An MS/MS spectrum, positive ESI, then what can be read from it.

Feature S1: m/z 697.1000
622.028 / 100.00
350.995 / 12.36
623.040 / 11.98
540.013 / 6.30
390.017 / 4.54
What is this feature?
No confident match or formula. Retention 0.5 min.

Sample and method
Organism: Staphylococcus aureus
Instrument: maXis
Sample: material: culture supernatant; treatment: monoculture; time: day 7; medium: BHI broth, anaerobic; strain: JE2; extract: methanol-water (4:1)
Project: C.acnes and S.aureus BHI coculture
Repository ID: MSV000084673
